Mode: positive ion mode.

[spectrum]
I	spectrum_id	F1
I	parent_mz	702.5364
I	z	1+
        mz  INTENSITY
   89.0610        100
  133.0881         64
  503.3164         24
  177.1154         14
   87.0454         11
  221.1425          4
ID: Ion formula probably C35H76NO12+. RT = 12.0 min

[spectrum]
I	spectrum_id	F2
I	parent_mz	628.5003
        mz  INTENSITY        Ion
   89.0595        100  C4H9O2+
  133.0859         61
  157.1224         37 C9H17O2+
  415.2563         30
  115.0752         29 C6H11O2+
   99.0803         22  C6H11O+
  117.0909         19 C6H13O2+
  177.1124         14 C8H17O4+
   81.0697          9    C6H9+
   87.0439          9  C4H7O2+
  233.1752          9 C12H25O4+
  175.1332          8 C9H19O3+
  158.1259          8
   97.0646          8   C6H9O+
  116.0787          5
  101.0960          4  C6H13O+
ID: Tentatively CCCCCCCCCCCCCCOCCOCCOCCOCCOCCOCCOCCOCCOCCO or a related isomer (C32H66O10, [M+NH4]+). Estimated probability 0.58. RT = 12.2 min.
Possible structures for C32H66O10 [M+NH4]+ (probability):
- CCCCCCCCCCCCCCOCCOCCOCCOCCOCCOCCOCCOCCOCCO, p=58%
- other, p=42%

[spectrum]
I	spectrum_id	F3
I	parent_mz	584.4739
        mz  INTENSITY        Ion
   89.0597        100  C4H9O2+
  133.0860         62
  371.2282         41 C16H35O9+
  177.1124         13 C8H17O4+
   87.0441          5  C4H7O2+
  327.2018          4 C14H31O8+
  283.1759          4 C12H27O7+
ID: Tentatively CCCCCCCCCCCCCCOCCOCCOCCOCCOCCOCCOCCOCCO or a related isomer (C30H62O9, [M+NH4]+). Likely class: Organooxygen compounds. Estimated probability 0.60. RT = 12.0 min.
Possible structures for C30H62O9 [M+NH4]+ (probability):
- CCCCCCCCCCCCCCOCCOCCOCCOCCOCCOCCOCCOCCO, p=60%
- other, p=40%

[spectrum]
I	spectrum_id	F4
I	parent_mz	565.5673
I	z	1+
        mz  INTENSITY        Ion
  282.2795        100 C18H36NO+
  310.3110         98 C20H40NO+
  299.3063         33 C18H39N2O+
  309.3270         33 C20H41N2+
  281.2958         32 C18H37N2+
  327.3374         30 C20H43N2O+
  565.5674         13 precursor
ID: [M+H]+ of C36H72N2O2; probably N-[2-(hexadecanoylamino)ethyl]octadecanamide, CCCCCCCCCCCCCCCCCC(=O)NCCNC(=O)CCCCCCCCCCCCCCC or a near isomer. Likely class: Fatty Acyls. Estimated probability 0.73. RT = 12.0 min.
Possible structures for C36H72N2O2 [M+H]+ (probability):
- N-[2-(hexadecanoylamino)ethyl]octadecanamide, CCCCCCCCCCCCCCCCCC(=O)NCCNC(=O)CCCCCCCCCCCCCCC, p=73%
- other, p=27%

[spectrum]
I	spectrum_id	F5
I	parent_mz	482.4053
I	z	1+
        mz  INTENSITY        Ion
   89.0596        100
  283.1753         59 C12H27O7+
  133.0859         56
  177.1122         12
  239.1490          5 C10H23O6+
  195.1227          5 C8H19O5+
ID: C25H56NO7+; most likely C25H52O7 as [M+NH4]+. No structure assigned. Likely class: Organooxygen compounds. Estimated probability 0.89. RT = 12.0 min.
Possible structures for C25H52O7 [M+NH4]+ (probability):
- CCCCCCCCCCCCCOCCOCCOCCOCCOCCOCCO, p=27%
- CCCCCCCCCCCC(C)OCCOCCOCCOCCOCCOCCO (in silico), p=8%
- other, p=65%

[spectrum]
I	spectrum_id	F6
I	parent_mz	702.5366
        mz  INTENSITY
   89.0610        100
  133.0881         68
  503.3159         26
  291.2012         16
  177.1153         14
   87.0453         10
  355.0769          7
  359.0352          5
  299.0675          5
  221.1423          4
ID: Ion formula probably C35H76NO12+. RT = 12.1 min

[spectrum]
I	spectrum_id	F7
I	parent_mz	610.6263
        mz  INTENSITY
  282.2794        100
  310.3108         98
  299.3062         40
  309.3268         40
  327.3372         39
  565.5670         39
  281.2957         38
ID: Formula candidates: C38H80N3O2+ (98% of fragment height). The first would be C38H79N3O2 as [M+H]+. If C38H80N3O2+: fragment formulas: 565.5670 C36H73N2O2+, 327.3372 C20H43N2O+, 310.3108 C20H40NO+, 309.3268 C20H41N2+, 299.3062 C18H39N2O+, 282.2794 C18H36NO+, 281.2957 C18H37N2+. Losses from the precursor: C2H7N to 565.5670. RT = 12.1 min

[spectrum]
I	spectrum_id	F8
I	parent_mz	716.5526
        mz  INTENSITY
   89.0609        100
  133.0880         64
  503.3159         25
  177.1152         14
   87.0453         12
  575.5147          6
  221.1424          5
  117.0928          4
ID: Ion formula probably C36H78NO12+. A better scan would help confirm this. RT = 12.2 min

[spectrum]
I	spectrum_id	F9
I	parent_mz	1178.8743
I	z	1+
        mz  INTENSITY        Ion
  157.1224        100 C9H17O2+
  115.0753         51 C6H11O2+
 1178.8634         24 precursor
  117.0910         11 C6H13O2+
  233.1751          8 C12H25O4+
  215.1642          8 C12H23O3+
  175.1330          8 C9H19O3+
ID: Ion formula probably C60H124NO20+. Another ion of the same compound would help confirm this. Estimated probability 0.73. RT = 12.1 min

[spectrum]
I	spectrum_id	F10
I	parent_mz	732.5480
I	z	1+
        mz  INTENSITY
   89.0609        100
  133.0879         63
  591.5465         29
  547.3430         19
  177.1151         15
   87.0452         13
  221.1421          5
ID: Ion formula probably C36H78NO13+. A better scan would help confirm this. RT = 12.1 min

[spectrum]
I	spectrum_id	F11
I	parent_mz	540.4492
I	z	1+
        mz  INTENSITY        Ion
   89.0597        100
  133.0860         68
  327.2018         54 C14H31O8+
  177.1124         12
  283.1760          5 C12H27O7+
  239.1494          5 C10H23O6+
ID: Tentatively CCCCCCCCCCCCCCOCCOCCOCCOCCOCCOCCOCCO or a related isomer (C28H58O8, [M+NH4]+). Likely class: Organooxygen compounds. Estimated probability 0.61. RT = 12.0 min.
Possible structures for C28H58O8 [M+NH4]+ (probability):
- CCCCCCCCCCCCCCOCCOCCOCCOCCOCCOCCOCCO, p=61%
- other, p=39%

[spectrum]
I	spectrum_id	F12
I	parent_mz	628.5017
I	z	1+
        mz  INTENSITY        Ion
   89.0597        100  C4H9O2+
  133.0860         63
  415.2550         32 C18H39O10+
  177.1124         14 C8H17O4+
   87.0440          7  C4H7O2+
ID: Tentatively CCCCCCCCCCCCCCOCCOCCOCCOCCOCCOCCOCCOCCOCCO or a related isomer (C32H66O10, [M+NH4]+). Estimated probability 0.66. RT = 12.0 min.
Possible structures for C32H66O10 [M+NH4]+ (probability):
- CCCCCCCCCCCCCCOCCOCCOCCOCCOCCOCCOCCOCCOCCO, p=66%
- other, p=34%

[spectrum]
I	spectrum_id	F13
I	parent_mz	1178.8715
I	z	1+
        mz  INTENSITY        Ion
  157.1225        100 C9H17O2+
  115.0753         58 C6H11O2+
 1178.8699         26 precursor
  117.0910         12 C6H13O2+
  175.1331         10 C9H19O3+
  215.1647          9 C12H23O3+
  233.1755          7 C12H25O4+
  159.1379          4 C9H19O2+
ID: C60H124NO20+; most likely C30H60O10 as [2M+NH4]+. No structure assigned. Another ion of the same compound would help confirm this. Estimated probability 0.71. RT = 12.0 min

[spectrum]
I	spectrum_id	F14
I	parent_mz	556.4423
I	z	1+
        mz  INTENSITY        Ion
   89.0597        100  C4H9O2+
  133.0860         63
  371.2276         39 C16H35O9+
  177.1123         14 C8H17O4+
  327.2013          5 C14H31O8+
   87.0441          4  C4H7O2+
  283.1754          4 C12H27O7+
ID: [M+NH4]+ of C28H58O9; probably Octaethylene glycol monododecyl ether, CCCCCCCCCCCCOCCOCCOCCOCCOCCOCCOCCOCCO or a near isomer. Likely class: Organooxygen compounds. Estimated probability 0.71. RT = 12.2 min.
Possible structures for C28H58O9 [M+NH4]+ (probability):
- Octaethylene glycol monododecyl ether, CCCCCCCCCCCCOCCOCCOCCOCCOCCOCCOCCOCCO, p=71%
- other, p=29%

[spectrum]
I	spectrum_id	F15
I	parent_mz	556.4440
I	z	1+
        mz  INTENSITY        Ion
   89.0597        100  C4H9O2+
  133.0860         62
  371.2282         38 C16H35O9+
  177.1125         13 C8H17O4+
   87.0441          5  C4H7O2+
ID: [M+NH4]+ of C28H58O9; probably Octaethylene glycol monododecyl ether, CCCCCCCCCCCCOCCOCCOCCOCCOCCOCCOCCOCCO or a near isomer. Estimated probability 0.75. RT = 12.0 min.
Possible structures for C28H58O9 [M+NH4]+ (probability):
- Octaethylene glycol monododecyl ether, CCCCCCCCCCCCOCCOCCOCCOCCOCCOCCOCCOCCO, p=75%
- other, p=25%

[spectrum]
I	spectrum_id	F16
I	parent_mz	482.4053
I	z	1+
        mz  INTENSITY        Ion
   89.0597        100
  283.1756         58 C12H27O7+
  133.0860         56
  177.1123         13
  195.1228          5 C8H19O5+
  239.1492          5 C10H23O6+
ID: C25H56NO7+; most likely C25H52O7 as [M+NH4]+. No structure assigned. Likely class: Organooxygen compounds. Estimated probability 0.89. RT = 12.2 min.
Possible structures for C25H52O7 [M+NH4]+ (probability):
- CCCCCCCCCCCCCOCCOCCOCCOCCOCCOCCO, p=27%
- CCCCCCCCCCCC(C)OCCOCCOCCOCCOCCOCCO (in silico), p=8%
- other, p=65%

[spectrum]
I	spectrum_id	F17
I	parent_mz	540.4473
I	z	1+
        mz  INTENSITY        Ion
   89.0598        100
  133.0861         67
  327.2021         54 C14H31O8+
  177.1126         12
  239.1495          5 C10H23O6+
  283.1762          5 C12H27O7+
ID: Tentatively CCCCCCCCCCCCCCOCCOCCOCCOCCOCCOCCOCCO or a related isomer (C28H58O8, [M+NH4]+). Likely class: Organooxygen compounds. Estimated probability 0.61. RT = 12.2 min.
Possible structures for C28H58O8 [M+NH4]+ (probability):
- CCCCCCCCCCCCCCOCCOCCOCCOCCOCCOCCOCCO, p=61%
- other, p=39%

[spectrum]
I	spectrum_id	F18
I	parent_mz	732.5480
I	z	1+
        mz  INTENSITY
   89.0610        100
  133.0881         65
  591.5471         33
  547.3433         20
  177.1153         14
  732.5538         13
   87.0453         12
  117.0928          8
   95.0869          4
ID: Ion formula probably C36H78NO13+. A better scan would help confirm this. RT = 12.1 min

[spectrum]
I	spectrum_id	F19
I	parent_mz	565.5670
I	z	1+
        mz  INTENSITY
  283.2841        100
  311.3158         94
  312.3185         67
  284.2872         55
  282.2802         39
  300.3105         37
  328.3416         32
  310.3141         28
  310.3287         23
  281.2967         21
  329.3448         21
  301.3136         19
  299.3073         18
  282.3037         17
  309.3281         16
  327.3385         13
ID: Ion formula C36H73N2O2+; adduct and structure open. Much of the strong signal is not assigned to this ion. RT = 12.1 min

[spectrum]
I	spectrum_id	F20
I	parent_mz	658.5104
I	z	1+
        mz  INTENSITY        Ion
   89.0596        100  C4H9O2+
  133.0860         64
  459.2804         28 C20H43O11+
  177.1124         13 C8H17O4+
   87.0440          9  C4H7O2+
ID: C33H72NO11+; most likely C33H68O11 as [M+NH4]+. No structure assigned. Likely class: Organooxygen compounds. Estimated probability 0.78. RT = 12.1 min.
Possible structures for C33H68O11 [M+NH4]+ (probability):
- C13-Alcohol-10-ethoxylate, CCCCCCCCCCCCCOCCOCCOCCOCCOCCOCCOCCOCCOCCOCCO, p=23%
- CCCCCCCCCCCC(C)OCCOCCOCCOCCOCCOCCOCCOCCOCCOCCO, p=20%
- CC(C)CCCCCCCCCCOCCOCCOCCOCCOCCOCCOCCOCCOCCOCCO, p=5%
- other, p=52%

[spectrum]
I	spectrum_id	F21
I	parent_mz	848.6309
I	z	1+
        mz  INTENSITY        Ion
  117.0910        100 C6H13O2+
  175.1332         48 C9H19O3+
   89.0596         42  C4H9O2+
  133.0860         39
  233.1755         37 C12H25O4+
  115.0754         29 C6H11O2+
  103.0389         18  C4H7O3+
  848.6323         14 precursor
  291.2181         13 C15H31O5+
  635.3879         11 C28H59O15+
  177.1126          9 C8H17O4+
   97.0647          7   C6H9O+
  563.5077          6
  349.2589          5 C18H37O6+
   99.0806          5  C6H11O+
ID: Ion formula probably C42H90NO15+. Estimated probability 0.56. RT = 12.1 min.
Possible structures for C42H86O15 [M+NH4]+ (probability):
- CC(O)COC(C)COC(C)COC(C)COC(C)COC(C)COC(C)COC(C)COC(C)COC(C)COC(C)COC(C)COC(C)COC(C)CO, p=18%
- OCCCOCCCOCCCOCCCOCCCOCCCOCCCOCCCOCCCOCCCOCCCOCCCOCCCOCCCO, p=3%
- other, p=79%

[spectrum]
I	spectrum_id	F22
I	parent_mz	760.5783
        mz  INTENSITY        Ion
   89.0593        100  C4H9O2+
  133.0855         88
  547.3320         34 C24H51O13+
  177.1118         23 C8H17O4+
  131.0698         14 C6H11O3+
   87.0437         14  C4H7O2+
  760.5789          7 precursor
  221.1379          7 C10H21O5+
  117.0906          6 C6H13O2+
ID: C38H82NO13+; most likely C38H78O13 as [M+NH4]+. No structure assigned. Likely class: Organooxygen compounds. Estimated probability 0.81. RT = 12.1 min.
Possible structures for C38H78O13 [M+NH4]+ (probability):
- CCCCCCCCCCCCCCOCCOCCOCCOCCOCCOCCOCCOCCOCCOCCOCCOCCO, p=36%
- CCCCCCCCCCCCC(C)OCCOCCOCCOCCOCCOCCOCCOCCOCCOCCOCCOCCO (in silico), p=3%
- other, p=61%

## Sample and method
Organism: Escherichia coli
Mass spectrometer: Orbitrap ID-X
Method: Orbitrap ID-X LC-MS/MS
Extract: XAD resin
Project: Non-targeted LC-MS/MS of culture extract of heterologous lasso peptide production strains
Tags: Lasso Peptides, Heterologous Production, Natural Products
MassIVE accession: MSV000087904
